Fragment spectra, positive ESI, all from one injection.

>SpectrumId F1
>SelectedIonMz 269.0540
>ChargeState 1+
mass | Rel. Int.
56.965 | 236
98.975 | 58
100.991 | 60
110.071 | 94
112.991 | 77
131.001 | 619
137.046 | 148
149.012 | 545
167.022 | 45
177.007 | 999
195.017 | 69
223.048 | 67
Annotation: Likely metal adduct ion. RT 0.3 min.

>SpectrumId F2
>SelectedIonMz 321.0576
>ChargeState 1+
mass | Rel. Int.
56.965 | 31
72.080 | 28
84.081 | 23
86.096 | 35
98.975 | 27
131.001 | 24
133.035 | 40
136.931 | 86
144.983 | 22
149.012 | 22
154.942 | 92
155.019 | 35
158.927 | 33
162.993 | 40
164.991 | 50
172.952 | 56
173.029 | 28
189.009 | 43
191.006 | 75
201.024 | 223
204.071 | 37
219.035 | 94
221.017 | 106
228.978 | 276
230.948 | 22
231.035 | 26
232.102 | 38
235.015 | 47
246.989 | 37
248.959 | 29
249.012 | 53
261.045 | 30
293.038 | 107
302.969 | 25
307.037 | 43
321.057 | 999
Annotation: Fragments with one fitting formula: 86.096 C5H12N+, 84.081 C5H10N+, 72.080 C4H10N+. RT 0.3 min.

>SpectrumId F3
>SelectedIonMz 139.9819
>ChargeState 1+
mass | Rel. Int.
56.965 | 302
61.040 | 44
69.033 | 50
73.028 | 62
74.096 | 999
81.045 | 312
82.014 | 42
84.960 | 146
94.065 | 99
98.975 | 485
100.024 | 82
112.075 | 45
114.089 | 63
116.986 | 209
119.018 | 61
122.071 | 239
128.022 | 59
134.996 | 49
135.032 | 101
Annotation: Likely inorganic or metal-containing ion. A better scan would help confirm this. RT 0.2 min.

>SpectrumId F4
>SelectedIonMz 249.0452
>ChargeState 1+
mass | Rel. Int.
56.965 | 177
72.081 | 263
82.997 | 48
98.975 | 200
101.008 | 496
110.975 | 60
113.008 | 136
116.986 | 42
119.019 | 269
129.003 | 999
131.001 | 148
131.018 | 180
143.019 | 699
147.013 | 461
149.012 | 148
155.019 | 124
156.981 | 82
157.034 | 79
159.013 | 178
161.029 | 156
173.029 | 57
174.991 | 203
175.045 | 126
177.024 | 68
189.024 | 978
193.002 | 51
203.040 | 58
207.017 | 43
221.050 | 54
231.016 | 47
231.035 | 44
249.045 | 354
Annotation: Losses from the precursor: C2H4O2 to 189.024, C2H2O3 to 175.045. RT 0.3 min.

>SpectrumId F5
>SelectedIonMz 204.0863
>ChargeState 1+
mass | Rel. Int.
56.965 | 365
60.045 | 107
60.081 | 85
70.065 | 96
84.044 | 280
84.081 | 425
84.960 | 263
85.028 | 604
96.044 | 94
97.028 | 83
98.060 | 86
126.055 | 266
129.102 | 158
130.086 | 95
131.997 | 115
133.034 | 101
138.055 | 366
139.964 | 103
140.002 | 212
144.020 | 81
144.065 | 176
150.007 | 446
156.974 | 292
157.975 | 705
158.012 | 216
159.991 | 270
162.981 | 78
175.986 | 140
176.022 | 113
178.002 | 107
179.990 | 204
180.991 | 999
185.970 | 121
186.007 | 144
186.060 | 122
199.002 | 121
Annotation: Losses from the precursor: C2H4O2 to 144.065. Best ion formula, uncertain: C8H14NO5+. Much of the strong signal is not assigned to this ion. RT 0.2 min.

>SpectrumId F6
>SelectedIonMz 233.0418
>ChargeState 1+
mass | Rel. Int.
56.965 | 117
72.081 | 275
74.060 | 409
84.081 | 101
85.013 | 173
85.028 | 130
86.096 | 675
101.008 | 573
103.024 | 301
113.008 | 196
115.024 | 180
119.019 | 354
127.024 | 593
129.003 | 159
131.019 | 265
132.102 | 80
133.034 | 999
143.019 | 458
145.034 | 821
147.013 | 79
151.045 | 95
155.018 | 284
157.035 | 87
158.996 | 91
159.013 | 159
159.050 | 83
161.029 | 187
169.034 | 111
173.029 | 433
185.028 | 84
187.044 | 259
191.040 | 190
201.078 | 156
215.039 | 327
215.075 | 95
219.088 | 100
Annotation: Fragments with one fitting formula: 85.028 C4H5O2+, 84.081 C5H10N+, 74.060 C3H8NO+, 72.081 C4H10N+. RT 0.3 min.

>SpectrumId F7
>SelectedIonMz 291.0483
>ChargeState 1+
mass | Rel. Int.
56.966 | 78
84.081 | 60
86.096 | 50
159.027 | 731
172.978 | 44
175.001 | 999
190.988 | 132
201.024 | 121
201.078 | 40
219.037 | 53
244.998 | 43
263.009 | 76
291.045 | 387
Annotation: Fragments with one fitting formula: 86.096 C5H12N+, 84.081 C5H10N+. Formula candidates: C8H12N4O6P+ (score 0.09, explains 49%). RT 0.3 min.

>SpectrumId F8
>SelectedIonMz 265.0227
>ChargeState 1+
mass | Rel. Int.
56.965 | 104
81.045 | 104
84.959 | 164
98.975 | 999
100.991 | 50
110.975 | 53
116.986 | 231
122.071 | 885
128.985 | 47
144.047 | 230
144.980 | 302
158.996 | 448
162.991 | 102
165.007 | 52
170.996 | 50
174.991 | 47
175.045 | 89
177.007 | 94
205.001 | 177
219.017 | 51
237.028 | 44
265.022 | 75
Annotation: Losses from the precursor: C2H4O2 to 205.001, C6H12O6 to 84.959. Fragments with one fitting formula: 81.045 C4H5N2+. Formula candidates: C6H9N4O6S+ (score 0.25, explains 69%). RT 0.3 min.

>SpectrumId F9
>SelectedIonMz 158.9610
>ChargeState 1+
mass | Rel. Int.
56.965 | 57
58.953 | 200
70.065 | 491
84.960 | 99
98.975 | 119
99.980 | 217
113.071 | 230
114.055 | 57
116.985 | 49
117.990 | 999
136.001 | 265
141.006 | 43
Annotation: Probably not a sample metabolite as such: iron adduct ion, FeC3H5NO3+. A better scan would help confirm this. RT 0.2 min.

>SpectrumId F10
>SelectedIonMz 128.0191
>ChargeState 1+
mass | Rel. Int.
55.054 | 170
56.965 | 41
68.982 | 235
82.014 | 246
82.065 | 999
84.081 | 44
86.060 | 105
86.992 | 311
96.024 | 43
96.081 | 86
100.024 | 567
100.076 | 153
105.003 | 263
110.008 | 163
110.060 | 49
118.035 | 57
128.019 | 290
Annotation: Probably not a sample metabolite as such: magnesium adduct ion, MgC3H6NO3+. RT 0.3 min.

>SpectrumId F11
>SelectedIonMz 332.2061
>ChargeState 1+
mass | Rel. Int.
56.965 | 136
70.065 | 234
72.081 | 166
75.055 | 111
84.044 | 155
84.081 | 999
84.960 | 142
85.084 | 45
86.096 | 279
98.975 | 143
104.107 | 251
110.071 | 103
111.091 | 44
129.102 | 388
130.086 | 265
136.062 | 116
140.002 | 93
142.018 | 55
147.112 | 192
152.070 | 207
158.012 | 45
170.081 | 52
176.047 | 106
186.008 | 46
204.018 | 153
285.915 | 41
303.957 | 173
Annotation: Fragments with one fitting formula: 130.086 C6H12NO2+, 129.102 C6H13N2O+, 104.107 C5H14NO+, 86.096 C5H12N+, 84.081 C5H10N+. Commonly read as 104.107 (choline), 86.096 (leucine or isoleucine immonium), 84.081 (lysine or pipecolate immonium), though other structures fit. RT 0.2 min.

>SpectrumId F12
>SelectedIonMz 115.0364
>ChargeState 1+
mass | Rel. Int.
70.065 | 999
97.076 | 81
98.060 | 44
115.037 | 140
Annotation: Unknown. RT 0.3 min.

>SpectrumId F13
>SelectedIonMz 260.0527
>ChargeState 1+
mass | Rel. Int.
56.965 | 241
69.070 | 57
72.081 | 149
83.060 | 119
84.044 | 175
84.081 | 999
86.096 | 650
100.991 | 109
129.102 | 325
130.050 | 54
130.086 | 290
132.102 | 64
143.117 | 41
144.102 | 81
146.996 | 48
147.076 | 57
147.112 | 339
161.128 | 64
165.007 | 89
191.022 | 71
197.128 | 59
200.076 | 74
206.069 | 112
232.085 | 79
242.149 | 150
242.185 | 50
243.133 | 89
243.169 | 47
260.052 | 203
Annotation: Fragments with one fitting formula: 130.050 C5H8NO3+, 84.044 C4H6NO+, 83.060 C4H7N2+, 72.081 C4H10N+, 69.070 C5H9+. Commonly read as 84.044 (glutamate or glutamine fragment), though other structures fit. RT 0.3 min.

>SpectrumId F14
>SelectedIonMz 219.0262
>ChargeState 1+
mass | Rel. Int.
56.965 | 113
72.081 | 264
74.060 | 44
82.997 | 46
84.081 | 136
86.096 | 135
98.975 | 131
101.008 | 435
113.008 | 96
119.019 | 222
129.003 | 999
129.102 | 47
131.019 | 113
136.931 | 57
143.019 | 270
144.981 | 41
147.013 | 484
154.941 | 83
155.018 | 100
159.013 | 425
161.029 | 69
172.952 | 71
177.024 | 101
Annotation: No annotation. RT 0.3 min.

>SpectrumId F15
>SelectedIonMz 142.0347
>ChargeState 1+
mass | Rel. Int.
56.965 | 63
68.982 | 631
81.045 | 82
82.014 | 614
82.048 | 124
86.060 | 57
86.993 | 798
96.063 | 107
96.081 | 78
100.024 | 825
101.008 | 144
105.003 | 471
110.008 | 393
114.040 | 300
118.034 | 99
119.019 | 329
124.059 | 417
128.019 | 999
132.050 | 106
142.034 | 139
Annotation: Losses from the precursor: CO to 114.040, CH4O to 110.008, C2H2O to 100.024, C2H4O2 to 82.014. RT 0.3 min.

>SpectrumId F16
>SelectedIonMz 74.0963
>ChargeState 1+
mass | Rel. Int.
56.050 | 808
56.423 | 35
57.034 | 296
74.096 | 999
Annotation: Composition C4H12N+; not identified further. RT 0.2 min.

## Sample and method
Sample origin: Mus musculus
Acquired on: Q Exactive
Preparation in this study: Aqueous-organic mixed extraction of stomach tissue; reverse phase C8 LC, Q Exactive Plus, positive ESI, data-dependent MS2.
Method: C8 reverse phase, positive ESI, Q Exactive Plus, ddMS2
Material: stomach tissue
Dataset: Mice GIMap Stomach Positive
